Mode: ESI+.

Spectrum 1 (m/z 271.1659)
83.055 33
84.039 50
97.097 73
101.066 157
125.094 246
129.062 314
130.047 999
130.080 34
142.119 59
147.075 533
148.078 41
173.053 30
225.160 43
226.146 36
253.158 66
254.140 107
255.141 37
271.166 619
Ion formula C13H23N2O4+; adduct and structure open. This scan alone may not settle the call. Some main peaks are unassigned, so the spectrum may be mixed. Elutes at 2.8 min.

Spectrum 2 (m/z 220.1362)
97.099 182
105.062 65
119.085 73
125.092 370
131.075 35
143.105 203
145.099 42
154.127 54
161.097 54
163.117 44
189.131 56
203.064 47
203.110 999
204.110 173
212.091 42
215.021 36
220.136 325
Tentative composition C10H22NO2S+. Another ion of the same compound would help confirm this. Estimated probability 0.65. Elutes at 2.8 min.
Peaks:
m/z 119.085 C9H11+ (CH11NO2S lost)
m/z 143.105 C8H15O2+ (C2H7NS lost)
m/z 161.097 C8H17OS+ (C2H5NO lost)
m/z 203.110 C10H19O2S+ (NH3 lost)
m/z 220.136 C10H22NO2S+ precursor

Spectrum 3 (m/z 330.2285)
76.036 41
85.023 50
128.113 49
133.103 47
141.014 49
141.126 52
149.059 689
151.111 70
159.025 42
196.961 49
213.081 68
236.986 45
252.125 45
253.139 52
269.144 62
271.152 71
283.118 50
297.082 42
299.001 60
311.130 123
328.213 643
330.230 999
Neutral losses: C3H9N to 271.152. Formula candidates: C17H32NO5+, score 0.30. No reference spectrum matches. Elutes at 2.9 min.

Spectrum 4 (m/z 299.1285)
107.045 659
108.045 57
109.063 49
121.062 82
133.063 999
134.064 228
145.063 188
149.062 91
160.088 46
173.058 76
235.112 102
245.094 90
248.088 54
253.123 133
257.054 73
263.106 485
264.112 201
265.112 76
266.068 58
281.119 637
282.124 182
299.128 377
[M+H]+ of C18H18O4, probably Enterolactone, O=C1OCC(Cc2cccc(O)c2)C1Cc1cccc(O)c1. Class: Furanoid lignans. Estimated probability 0.86. Elutes at 2.9 min.
Peaks:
m/z 109.063 C7H9O+ (C11H10O3 lost)
m/z 133.063 C9H9O+ (C9H10O3 lost)
m/z 145.063 C10H9O+ (C8H10O3 lost)
m/z 173.058 C11H9O2+ (C7H10O2 lost)
m/z 235.112 C17H15O+ (CH2O2 + H2O lost)
m/z 245.094 C18H13O+ (3 H2O lost)
m/z 253.123 C17H17O2+ (CH2O2 lost)
m/z 263.106 C18H15O2+ (2 H2O lost)
m/z 281.119 C18H17O3+ (H2O lost)
m/z 299.128 C18H19O4+ precursor
Possible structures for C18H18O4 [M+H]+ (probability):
Enterolactone, O=C1OCC(Cc2cccc(O)c2)C1Cc1cccc(O)c1, p=86%
something else, p=14%

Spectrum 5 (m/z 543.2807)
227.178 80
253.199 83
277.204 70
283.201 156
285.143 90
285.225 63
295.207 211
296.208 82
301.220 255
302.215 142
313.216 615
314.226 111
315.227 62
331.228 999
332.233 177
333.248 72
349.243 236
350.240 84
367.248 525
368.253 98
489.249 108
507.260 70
C27H43O11+; most likely C27H42O11 as [M+H]+. No structure assigned. Class: Steroids and steroid derivatives. Estimated probability 0.86. Elutes at 2.9 min.
Peaks:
m/z 227.178 C17H23+
m/z 313.216 C21H29O2+
m/z 315.227 C21H31O2+
m/z 331.228 C21H31O3+
m/z 367.248 C21H35O5+ (C6H8O6 lost)
m/z 489.249 C27H37O8+ (3 H2O lost)
m/z 507.260 C27H39O9+ (2 H2O lost)
Possible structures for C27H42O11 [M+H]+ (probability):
Cortolone-3-glucuronide, CC12CC(OC3OC(C(=O)O)C(O)C(O)C3O)CCC1CCC1C2C(=O)CC2(C)C1CCC2(O)C(O)CO, p=28%
CC12CCC(OC3OC(C(=O)O)C(O)C(O)C3O)CC1CCC1C2C(O)CC2(C)C1CCC2(O)C(=O)CO, p=15%
CC12CC(=O)C(OC3OC(C(=O)O)C(O)C(O)C3O)CC1CCC1C2C(O)CC2(C)C1CCC2(O)CCO, p=5%
CC12CCC(O)CC1CCC1C2C(O)CC2(C)C1CCC2(O)C(=O)COC1OC(C(=O)O)C(O)C(O)C1O, p=4%
something else, p=48%

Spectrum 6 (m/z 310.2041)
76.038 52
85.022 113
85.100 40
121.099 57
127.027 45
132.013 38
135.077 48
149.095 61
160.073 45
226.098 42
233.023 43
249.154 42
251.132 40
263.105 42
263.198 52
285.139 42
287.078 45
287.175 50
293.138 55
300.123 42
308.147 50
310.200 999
Tentative composition C17H28NO4+. This scan alone may not settle the call. Elutes at 2.9 min.

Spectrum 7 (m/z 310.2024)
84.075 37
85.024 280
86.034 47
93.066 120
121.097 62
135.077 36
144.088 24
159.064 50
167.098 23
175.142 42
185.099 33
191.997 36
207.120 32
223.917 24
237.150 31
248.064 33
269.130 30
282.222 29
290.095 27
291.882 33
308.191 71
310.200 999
Ion formula C17H28NO4+; adduct and structure open. This scan alone may not settle the call. Elutes at 3.0 min.

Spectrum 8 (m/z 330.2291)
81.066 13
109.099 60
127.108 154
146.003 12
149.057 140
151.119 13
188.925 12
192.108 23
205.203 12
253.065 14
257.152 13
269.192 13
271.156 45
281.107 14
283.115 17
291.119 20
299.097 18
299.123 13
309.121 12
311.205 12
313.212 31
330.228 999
Tentative composition C17H32NO5+. This scan alone may not settle the call. Elutes at 3.0 min.

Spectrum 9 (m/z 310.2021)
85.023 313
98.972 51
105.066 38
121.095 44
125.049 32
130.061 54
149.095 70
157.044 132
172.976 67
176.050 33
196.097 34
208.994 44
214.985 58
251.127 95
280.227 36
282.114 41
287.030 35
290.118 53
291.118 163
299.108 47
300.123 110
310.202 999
Ion formula C17H28NO4+; adduct and structure open. This scan alone may not settle the call. Elutes at 3.0 min.

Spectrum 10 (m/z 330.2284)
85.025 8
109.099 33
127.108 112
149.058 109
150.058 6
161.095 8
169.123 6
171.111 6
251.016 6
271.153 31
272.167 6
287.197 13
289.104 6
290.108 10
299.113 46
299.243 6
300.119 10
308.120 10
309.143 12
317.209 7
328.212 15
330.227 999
Ion formula C17H32NO5+; adduct and structure open. This scan alone may not settle the call. Elutes at 3.0 min.

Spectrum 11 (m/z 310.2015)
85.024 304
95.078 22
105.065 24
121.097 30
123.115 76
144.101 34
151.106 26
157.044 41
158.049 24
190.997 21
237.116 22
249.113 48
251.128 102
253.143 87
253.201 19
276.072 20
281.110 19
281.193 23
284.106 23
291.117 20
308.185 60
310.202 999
Tentative composition C17H28NO4+. Elutes at 3.0 min.

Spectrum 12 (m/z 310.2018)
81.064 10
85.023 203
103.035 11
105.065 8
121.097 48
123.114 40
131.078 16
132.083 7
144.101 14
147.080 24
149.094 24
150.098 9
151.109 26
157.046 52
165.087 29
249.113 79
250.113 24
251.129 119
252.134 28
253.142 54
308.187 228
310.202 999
Ion formula C17H28NO4+; adduct and structure open. Elutes at 3.0 min.

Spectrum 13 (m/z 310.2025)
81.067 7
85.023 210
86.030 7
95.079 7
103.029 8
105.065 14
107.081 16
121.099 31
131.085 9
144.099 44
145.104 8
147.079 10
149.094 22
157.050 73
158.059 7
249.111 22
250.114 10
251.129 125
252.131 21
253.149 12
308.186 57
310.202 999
Ion formula C17H28NO4+; adduct and structure open. Elutes at 3.0 min.

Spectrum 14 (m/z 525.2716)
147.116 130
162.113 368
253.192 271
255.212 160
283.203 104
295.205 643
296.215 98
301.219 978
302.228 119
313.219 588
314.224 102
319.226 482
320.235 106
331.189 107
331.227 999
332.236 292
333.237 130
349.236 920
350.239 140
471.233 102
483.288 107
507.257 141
C27H41O10+; most likely C27H40O10 as [M+H]+. No structure assigned. Estimated probability 0.81. Elutes at 3.0 min.
Peaks:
m/z 147.116 C11H15+
m/z 253.192 C19H25+
m/z 255.212 C19H27+
m/z 283.203 C20H27O+
m/z 295.205 C21H27O+
m/z 319.226 C20H31O3+
m/z 331.189 C20H27O4+ (C7H14O6 lost)
m/z 331.227 C21H31O3+ (C6H10O7 lost)
m/z 349.236 C21H33O4+ (C6H8O6 lost)
m/z 471.233 C27H35O7+ (3 H2O lost)
m/z 507.257 C27H39O9+ (H2O lost)
Possible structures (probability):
CC12CCC(=O)CC1CCC1C2CCC2(C)C1CCC2(O)C(=O)COC1OC(C(=O)O)C(O)C(O)C1O as [M+H]+ (in silico), p=12%
CC12CC(=O)C3C(CCC4CC(OC5OC(C(=O)O)C(O)C(O)C5O)CCC43C)C1CCC2C(=O)CO as [M+H]+, p=10%
CC12CC(=O)C3C(CCC4CC(O)CCC43C)C1CCC2C(=O)COC1OC(C(=O)O)C(O)C(O)C1O as [M+H]+, p=8%
Cortolone-3-glucuronide, CC12CC(OC3OC(C(=O)O)C(O)C(O)C3O)CCC1CCC1C2C(=O)CC2(C)C1CCC2(O)C(O)CO as [M+H-H2O]+, p=4%
something else, p=66%

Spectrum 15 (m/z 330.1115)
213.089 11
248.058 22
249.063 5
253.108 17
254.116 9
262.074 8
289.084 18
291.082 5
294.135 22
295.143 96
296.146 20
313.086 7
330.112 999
Tentative composition C16H17ClN5O+. Estimated probability 0.63. Elutes at 3.0 min.
Peaks:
m/z 248.058 C12H11ClN3O+ (C4H6N2 lost)
m/z 253.108 C14H13N4O+ (C2H4ClN lost)
m/z 262.074 C13H13ClN3O+ (C3H4N2 lost)
m/z 289.084 C14H14ClN4O+ (C2H3N lost)
m/z 294.135 C16H16N5O+ (HCl lost)
m/z 313.086 C16H14ClN4O+ (NH3 lost)
m/z 330.112 C16H17ClN5O+ precursor

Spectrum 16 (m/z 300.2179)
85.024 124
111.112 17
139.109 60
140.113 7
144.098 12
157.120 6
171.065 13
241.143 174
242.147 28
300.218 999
Tentative composition C16H30NO4+. This scan alone may not settle the call. Elutes at 3.1 min.

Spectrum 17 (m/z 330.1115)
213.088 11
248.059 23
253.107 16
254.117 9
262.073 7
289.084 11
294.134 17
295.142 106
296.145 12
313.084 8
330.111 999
Tentative composition C16H17ClN5O+. Estimated probability 0.63. Elutes at 3.1 min.
Peaks:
m/z 248.059 C12H11ClN3O+ (C4H6N2 lost)
m/z 253.107 C14H13N4O+ (C2H4ClN lost)
m/z 262.073 C13H13ClN3O+ (C3H4N2 lost)
m/z 289.084 C14H14ClN4O+ (C2H3N lost)
m/z 294.134 C16H16N5O+ (HCl lost)
m/z 313.084 C16H14ClN4O+ (NH3 lost)
m/z 330.111 C16H17ClN5O+ precursor

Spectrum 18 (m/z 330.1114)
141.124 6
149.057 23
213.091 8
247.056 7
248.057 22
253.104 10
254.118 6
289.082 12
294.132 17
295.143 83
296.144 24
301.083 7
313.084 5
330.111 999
Tentative composition C16H17ClN5O+. Estimated probability 0.63. Elutes at 3.1 min.
Peaks:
m/z 149.057 C4H10ClN4+ (C12H7NO lost)
m/z 248.057 C12H11ClN3O+ (C4H6N2 lost)
m/z 289.082 C14H14ClN4O+ (C2H3N lost)
m/z 294.132 C16H16N5O+ (HCl lost)
m/z 301.083 C15H14ClN4O+ (CH3N lost)
m/z 313.084 C16H14ClN4O+ (NH3 lost)
m/z 330.111 C16H17ClN5O+ precursor

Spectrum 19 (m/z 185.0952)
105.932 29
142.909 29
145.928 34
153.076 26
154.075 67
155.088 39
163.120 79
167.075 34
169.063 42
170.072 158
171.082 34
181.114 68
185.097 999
Tentative composition C13H13O+. Possibly formed in the source. Elutes at 3.1 min.

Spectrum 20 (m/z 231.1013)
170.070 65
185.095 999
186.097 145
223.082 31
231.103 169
C14H15O3+; most likely C14H14O3 as [M+H]+. No structure assigned. This scan alone may not settle the call. Estimated probability 0.93. Elutes at 3.1 min.
Peaks:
m/z 185.095 C13H13O+ (CH2O2 lost)
m/z 231.103 C14H15O3+ precursor

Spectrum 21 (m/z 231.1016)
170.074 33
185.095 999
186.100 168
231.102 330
C14H15O3+; most likely C14H14O3 as [M+H]+. No structure assigned. Class: Naphthalenes. This scan alone may not settle the call. Estimated probability 0.93. Elutes at 3.1 min.
Peaks:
m/z 185.095 C13H13O+ (CH2O2 lost)
m/z 231.102 C14H15O3+ precursor

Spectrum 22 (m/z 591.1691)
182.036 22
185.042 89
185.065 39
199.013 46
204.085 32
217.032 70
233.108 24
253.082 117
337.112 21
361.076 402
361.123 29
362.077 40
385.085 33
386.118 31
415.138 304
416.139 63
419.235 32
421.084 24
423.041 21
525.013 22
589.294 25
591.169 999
Tentative composition C26H32NaO14+. Estimated probability 0.80. Elutes at 3.1 min.
Peaks:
m/z 185.065 C5H13O7+
m/z 253.082 C14H14NaO3+
m/z 361.123 C17H22NaO7+
m/z 385.085 C18H18NaO8+
m/z 591.169 C26H32NaO14+ precursor

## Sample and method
Organism or sample type: Homo sapiens
MS platform: maXis
Study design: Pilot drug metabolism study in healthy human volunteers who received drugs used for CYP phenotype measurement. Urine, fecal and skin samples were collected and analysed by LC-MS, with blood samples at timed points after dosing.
This injection: clinical group: healthy; material: urine
Data set: DrugMetabolism
